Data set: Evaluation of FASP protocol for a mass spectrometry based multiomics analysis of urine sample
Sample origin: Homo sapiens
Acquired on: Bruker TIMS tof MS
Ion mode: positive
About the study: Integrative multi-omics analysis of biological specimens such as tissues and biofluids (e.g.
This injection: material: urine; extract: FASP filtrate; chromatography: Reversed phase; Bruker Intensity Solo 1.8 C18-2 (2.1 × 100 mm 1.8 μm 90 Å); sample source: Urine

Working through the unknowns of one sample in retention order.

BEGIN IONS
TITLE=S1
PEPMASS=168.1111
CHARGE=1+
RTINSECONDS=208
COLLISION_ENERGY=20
53.0119 45 C2HN2+
57.0322 71 C3H5O+
58.0644 100 C3H8N+
80.0602 34
89.0050 9
126.0517 37
137.9649 49
150.0506 43
END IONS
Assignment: Tentative composition C8H14N3O+. A better scan would help confirm this.

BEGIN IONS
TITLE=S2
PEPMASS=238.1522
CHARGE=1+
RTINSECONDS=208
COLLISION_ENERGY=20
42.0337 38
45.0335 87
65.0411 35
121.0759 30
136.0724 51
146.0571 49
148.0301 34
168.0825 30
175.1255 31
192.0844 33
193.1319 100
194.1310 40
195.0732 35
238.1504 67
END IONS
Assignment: Precursor loses CH3NO to 193.1319. By mass alone: 45.0335 C2H5O+, 42.0337 C2H4N+.

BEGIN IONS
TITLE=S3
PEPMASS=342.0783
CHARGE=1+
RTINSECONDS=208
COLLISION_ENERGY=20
41.0367 36 C3H5+
42.0336 27 C2H4N+
53.0366 22 C4H5+
61.0402 48
120.0441 26 C7H6NO+
148.0379 100 C8H6NO2+
150.0901 32 C9H12NO+
166.0472 21
166.0832 25
168.0399 20
170.0417 46
215.0157 32 C8H7O7+
239.0189 27 C10H7O7+
263.1377 32
END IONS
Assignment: Tentative composition C14H16NO9+. A better scan would help confirm this.

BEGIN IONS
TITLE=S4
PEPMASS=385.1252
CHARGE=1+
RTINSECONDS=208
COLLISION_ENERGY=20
55.0541 65 C4H7+
59.9381 11
61.0386 46
70.0627 11
78.9141 11
84.0799 72 C5H10N+
136.0608 78
148.0390 100 C8H6NO2+
149.0422 46
189.0374 36
195.0729 31 C4H11N4O5+
280.9891 59
302.0467 59
324.1495 31
END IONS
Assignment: Tentatively S-adenosylhomocysteine, Nc1ncnc2c1ncn2C1OC(CSCCC(N)C(=O)O)C(O)C1O (C14H20N6O5S, [M+H]+). A better scan would help confirm this.
Ranked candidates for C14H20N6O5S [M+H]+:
  S-adenosylhomocysteine, Nc1ncnc2c1ncn2C1OC(CSCCC(N)C(=O)O)C(O)C1O 57%
  Nc1ncnc2c1ncn2C1OC(C(S)CCC(N)C(=O)O)C(O)C1O 3%
  none of these 40%

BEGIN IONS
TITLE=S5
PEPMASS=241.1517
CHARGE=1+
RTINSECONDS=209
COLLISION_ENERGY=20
42.0330 7 C2H4N+
43.0411 1
58.0647 39 C3H8N+
70.0651 2 C4H8N+
84.0799 3 C5H10N+
120.0528 1
124.0690 1
128.1047 4 C7H14NO+
144.0983 4
168.0859 2
169.1030 2
182.0777 2
196.0943 6 C10H14NO3+ (C2H7N lost)
241.1522 100 precursor
END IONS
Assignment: Tentative composition C12H21N2O3+.

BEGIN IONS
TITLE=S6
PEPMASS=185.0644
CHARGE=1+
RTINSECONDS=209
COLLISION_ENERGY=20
42.0337 58 C2H4N+
43.0287 94
45.0435 54
55.0275 33 C2H3N2+
58.0286 52 C2H4NO+
58.0647 40 C3H8N+
58.9942 22
68.0127 28 C3H2NO+
71.0501 30 C4H7O+
72.0545 72
87.0541 17 C3H7N2O+ (C3H2N2O2 lost)
140.0687 34
157.0706 100 C5H9N4O2+ (CO lost)
167.0539 49 C6H7N4O2+ (H2O lost)
END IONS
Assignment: Ion C6H9N4O3+, likely [M+H]+ of C6H8N4O3; structure open. Likely class: Diazines. A better scan would help confirm this.

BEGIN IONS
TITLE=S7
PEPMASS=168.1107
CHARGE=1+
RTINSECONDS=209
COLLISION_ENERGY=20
40.0193 34 C2H2N+
42.0338 49 C2H4N+
43.0283 100
50.0502 8
55.0002 44
55.0299 53 C2H3N2+
124.0498 48 C5H6N3O+ (C3H8 lost)
126.8576 8
149.9662 8
END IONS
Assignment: Tentative composition C8H14N3O+. A better scan would help confirm this.

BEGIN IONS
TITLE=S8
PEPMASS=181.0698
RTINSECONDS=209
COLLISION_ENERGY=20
42.0334 24 C2H4N+
43.0177 30 C2H3O+
43.0281 34
44.0151 48
54.0202 24
55.0291 25 C2H3N2+
58.0283 17 C2H4NO+
69.0438 100 C3H5N2+
124.0480 61
137.0420 24
138.0634 27
150.0262 23
154.0706 17
164.0594 20
END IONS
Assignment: Ion C7H9N4O2+, likely [M+H]+ of C7H8N4O2; structure open.
Ranked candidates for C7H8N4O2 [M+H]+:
  Paraxanthine, Cn1c(O)nc2ncn(C)c2c1=O 43%
  Theophylline, Cn1c(=O)c2[nH]cnc2n(C)c1=O 5%
  Cn1c2ncnc-2c(O)n(C)c1=O 3%
  none of these 49%

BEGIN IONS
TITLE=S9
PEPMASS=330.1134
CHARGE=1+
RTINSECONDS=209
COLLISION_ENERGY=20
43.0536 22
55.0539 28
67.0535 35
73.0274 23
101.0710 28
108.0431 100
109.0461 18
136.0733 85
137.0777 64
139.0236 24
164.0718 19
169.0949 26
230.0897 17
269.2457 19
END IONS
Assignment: By mass alone: 101.0710 C4H9N2O+, 73.0274 C3H5O2+, 55.0539 C4H7+, 43.0536 C3H7+.

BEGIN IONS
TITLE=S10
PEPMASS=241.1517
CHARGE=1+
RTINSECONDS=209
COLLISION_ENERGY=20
42.0325 3 C2H4N+
44.0488 2 C2H6N+
56.0490 2 C3H6N+
58.0647 24 C3H8N+
68.0475 1 C4H6N+
70.0653 3 C4H8N+
72.0821 1 C4H10N+
84.0796 3 C5H10N+
150.0861 1
167.0527 1
168.0858 1
180.0849 2
196.0947 5 C10H14NO3+ (C2H7N lost)
241.1519 100 precursor
END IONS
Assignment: Tentative composition C12H21N2O3+.

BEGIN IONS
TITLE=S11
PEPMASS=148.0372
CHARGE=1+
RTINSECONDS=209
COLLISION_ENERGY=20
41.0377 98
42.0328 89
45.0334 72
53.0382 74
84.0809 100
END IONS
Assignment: Tentative composition C8H6NO2+. A better scan would help confirm this.

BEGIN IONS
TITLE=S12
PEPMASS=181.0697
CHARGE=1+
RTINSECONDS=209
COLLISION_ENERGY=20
42.0332 99 C2H4N+
43.0286 51
55.0285 89 C2H3N2+
58.0285 25 C2H4NO+
67.0283 53 C3H3N2+
68.9972 50 C3HO2+
71.0479 30 C4H7O+
91.0541 34
111.0642 31 C4H7N4+ (C3H2O2 lost)
124.0481 100 C5H6N3O+ (C2H3NO lost)
126.0396 25
140.0331 39
152.0544 41
152.0679 39
END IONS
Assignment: Ion C7H9N4O2+, likely [M+H]+ of C7H8N4O2; structure open.
Ranked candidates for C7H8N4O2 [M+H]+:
  Paraxanthine, Cn1c(O)nc2ncn(C)c2c1=O 43%
  Theophylline, Cn1c(=O)c2[nH]cnc2n(C)c1=O 9%
  Cn1c2ncnc-2c(O)n(C)c1=O 3%
  none of these 45%

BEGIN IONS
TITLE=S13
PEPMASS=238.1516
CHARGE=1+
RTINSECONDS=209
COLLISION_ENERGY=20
44.0489 30 C2H6N+
44.9783 21
45.0331 73 C2H5O+
45.0436 26
74.0228 19 C2H4NO2+
80.0520 19
82.0627 24
128.0466 26 C4H6N3O2+
132.9947 21
146.0592 21 C9H8NO+ (C3H12N2O lost)
149.1051 19 C9H13N2+ (C3H7NO2 lost)
162.0210 36
179.0385 19
193.1310 100 C11H17N2O+ (CH3NO lost)
END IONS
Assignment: Tentative composition C12H20N3O2+. A better scan would help confirm this.

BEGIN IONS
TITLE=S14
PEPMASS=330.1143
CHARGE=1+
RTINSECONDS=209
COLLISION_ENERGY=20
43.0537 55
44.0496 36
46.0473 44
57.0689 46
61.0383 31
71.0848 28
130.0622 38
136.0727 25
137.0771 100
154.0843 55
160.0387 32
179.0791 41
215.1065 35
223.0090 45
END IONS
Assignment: Precursor loses C6H8O6 to 154.0843. By mass alone: 71.0848 C5H11+, 57.0689 C4H9+, 44.0496 C2H6N+, 43.0537 C3H7+.

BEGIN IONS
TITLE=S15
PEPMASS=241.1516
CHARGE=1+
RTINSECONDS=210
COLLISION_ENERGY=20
42.0334 4 C2H4N+
43.0541 1 C3H7+
56.0484 2 C3H6N+
58.0643 27 C3H8N+
71.0673 1
84.0793 3 C5H10N+
128.1061 4 C7H14NO+
136.0390 1
168.0990 3
179.0779 2
196.0948 8 C10H14NO3+ (C2H7N lost)
197.1001 1
213.1574 2 C11H21N2O2+ (CO lost)
241.1522 100 precursor
END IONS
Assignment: Tentative composition C12H21N2O3+.

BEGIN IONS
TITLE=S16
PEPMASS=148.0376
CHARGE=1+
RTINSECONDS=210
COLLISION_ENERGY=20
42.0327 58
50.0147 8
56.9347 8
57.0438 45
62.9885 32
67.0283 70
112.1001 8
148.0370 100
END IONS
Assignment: Tentative composition C8H6NO2+. A better scan would help confirm this.

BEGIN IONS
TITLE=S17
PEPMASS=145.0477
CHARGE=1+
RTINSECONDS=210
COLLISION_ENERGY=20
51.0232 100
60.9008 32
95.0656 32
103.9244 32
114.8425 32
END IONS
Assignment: Tentative composition C6H9O4+. Much of the strong signal is not assigned to this ion.

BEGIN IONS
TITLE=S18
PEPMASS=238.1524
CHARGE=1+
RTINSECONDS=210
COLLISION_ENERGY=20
43.0178 31 C2H3O+
45.0334 62 C2H5O+
46.0655 23 C2H8N+
60.0540 14
82.0601 15
95.0445 20
117.0171 16
134.0578 16 C8H8NO+
135.0909 18 C8H11N2+
146.0575 15 C9H8NO+ (C3H12N2O lost)
148.0896 20
152.0538 17
193.1303 100 C11H17N2O+ (CH3NO lost)
194.0626 17
END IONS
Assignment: Tentative composition C12H20N3O2+. A better scan would help confirm this.

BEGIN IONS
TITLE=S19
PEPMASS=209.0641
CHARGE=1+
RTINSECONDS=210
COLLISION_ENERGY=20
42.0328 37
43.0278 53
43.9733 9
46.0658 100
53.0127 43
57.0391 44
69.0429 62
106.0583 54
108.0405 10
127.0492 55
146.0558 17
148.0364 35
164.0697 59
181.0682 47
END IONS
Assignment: Precursor loses CO to 181.0682. By mass alone: 69.0429 C3H5N2+, 53.0127 C2HN2+, 46.0658 C2H8N+, 42.0328 C2H4N+. Formula candidates: C8H9N4O3+ 0.14.

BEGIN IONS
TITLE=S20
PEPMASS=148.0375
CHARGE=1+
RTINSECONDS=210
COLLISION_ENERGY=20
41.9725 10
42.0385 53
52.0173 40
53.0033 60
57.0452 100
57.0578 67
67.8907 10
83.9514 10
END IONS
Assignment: Ion formula C8H6NO2+; adduct and structure open. A better scan would help confirm this. Much of the strong signal is not assigned to this ion.

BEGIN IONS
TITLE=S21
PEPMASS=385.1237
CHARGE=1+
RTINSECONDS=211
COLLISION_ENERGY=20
46.0635 40 C2H8N+
88.0203 55 C3H6NS+
134.0233 53 C7H4NO2+
136.0624 100
149.0402 41
172.0737 43 C11H10NO+
174.0243 35
174.9923 36
201.1210 31
202.1050 53
208.0933 37
223.9859 60
315.0794 60
324.0696 41
END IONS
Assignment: Tentatively S-adenosylhomocysteine, Nc1ncnc2c1ncn2C1OC(CSCCC(N)C(=O)O)C(O)C1O (C14H20N6O5S, [M+H]+).
Ranked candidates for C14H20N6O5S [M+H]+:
  S-adenosylhomocysteine, Nc1ncnc2c1ncn2C1OC(CSCCC(N)C(=O)O)C(O)C1O 61%
  none of these 39%

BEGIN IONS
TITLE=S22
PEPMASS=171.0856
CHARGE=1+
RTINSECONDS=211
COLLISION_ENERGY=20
42.0324 100 C2H4N+
43.0307 85
43.0412 72
43.0539 67 C3H7+
55.0375 44
56.0380 83
65.8982 10
66.0655 10
71.0451 69
84.0520 76
108.1419 10
137.1561 10
156.0650 34
END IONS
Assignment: Ion formula C6H11N4O2+; adduct and structure open. Likely class: Diazines. A better scan would help confirm this.

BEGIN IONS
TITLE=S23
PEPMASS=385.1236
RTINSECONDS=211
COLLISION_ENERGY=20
55.0168 29 C3H3O+
136.0604 100
147.0450 29
162.0907 38 C10H12NO+
178.0119 47
202.1053 73
208.0859 48
222.0948 60
245.0537 45 C12H9N2O4+
251.0770 31
264.0328 49
294.0464 33
298.0193 34 C9H8N5O5S+ (C5H13N lost)
307.0525 31
END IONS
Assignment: Tentatively S-adenosylhomocysteine, Nc1ncnc2c1ncn2C1OC(CSCCC(N)C(=O)O)C(O)C1O (C14H20N6O5S, [M+H]+). A better scan would help confirm this.
Ranked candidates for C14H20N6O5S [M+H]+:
  S-adenosylhomocysteine, Nc1ncnc2c1ncn2C1OC(CSCCC(N)C(=O)O)C(O)C1O 57%
  Nc1ncnc2c1ncn2C1OC(C(S)CCC(N)C(=O)O)C(O)C1O 3%
  none of these 40%

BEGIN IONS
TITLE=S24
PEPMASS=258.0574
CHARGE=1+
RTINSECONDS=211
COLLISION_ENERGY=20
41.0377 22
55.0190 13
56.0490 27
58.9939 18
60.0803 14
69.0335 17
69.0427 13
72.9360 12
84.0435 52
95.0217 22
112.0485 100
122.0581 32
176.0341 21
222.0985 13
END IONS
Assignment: Tentative composition C10H12NO7+. May be an in-source fragment.

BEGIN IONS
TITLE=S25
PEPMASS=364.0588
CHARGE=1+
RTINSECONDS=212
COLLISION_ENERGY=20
45.0344 27 C2H5O+
58.9941 21
60.0798 49 C3H10N+
105.9333 24
149.0395 32
162.0226 20
167.0729 21
185.0793 100
188.0291 26 C8H7NNaO3+
199.0208 48
242.0656 32 C10H12NO6+
242.9443 24
303.0298 23
305.0387 35
END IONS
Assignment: Tentative composition C14H15NNaO9+. This ion alone may not settle the call.

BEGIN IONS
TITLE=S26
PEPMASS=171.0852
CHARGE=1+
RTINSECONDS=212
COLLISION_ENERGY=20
42.0333 78 C2H4N+
43.0289 100
53.0131 22 C2HN2+
58.0515 24
59.0601 20 C2H7N2+
63.0887 4
64.8891 4
128.1318 4
139.0342 21
156.0609 9
END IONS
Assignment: Tentative composition C6H11N4O2+.

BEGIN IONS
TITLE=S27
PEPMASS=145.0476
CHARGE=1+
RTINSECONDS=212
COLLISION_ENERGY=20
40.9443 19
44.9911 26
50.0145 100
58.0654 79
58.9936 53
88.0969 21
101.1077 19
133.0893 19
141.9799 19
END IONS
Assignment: Ion formula C6H9O4+; adduct and structure open. A better scan would help confirm this. Much of the strong signal is not assigned to this ion.

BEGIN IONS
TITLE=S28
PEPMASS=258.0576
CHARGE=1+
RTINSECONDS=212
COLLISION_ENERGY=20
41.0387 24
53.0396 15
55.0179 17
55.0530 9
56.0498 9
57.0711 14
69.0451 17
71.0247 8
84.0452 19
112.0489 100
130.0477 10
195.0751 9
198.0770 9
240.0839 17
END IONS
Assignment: By mass alone: 84.0452 C4H6NO+, 71.0247 C2H3N2O+, 69.0451 C3H5N2+, 57.0711 C4H9+, 56.0498 C3H6N+, 55.0530 C4H7+, 55.0179 C3H3O+, 53.0396 C4H5+, 41.0387 C3H5+.

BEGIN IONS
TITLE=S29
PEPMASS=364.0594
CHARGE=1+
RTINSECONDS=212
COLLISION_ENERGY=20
60.0805 40 C3H10N+
64.0109 7
68.0500 44 C4H6N+
134.0245 27 C7H4NO2+
144.1021 57
148.0383 24 C8H6NO2+
171.0910 27
173.0784 41
181.0082 21 C6H6NaO5+
182.0635 35
188.0299 100 C8H7NNaO3+
197.0544 43 C11H10NaO2+
199.0204 27
201.9553 21
END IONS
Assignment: Tentative composition C14H15NNaO9+. This ion alone may not settle the call.
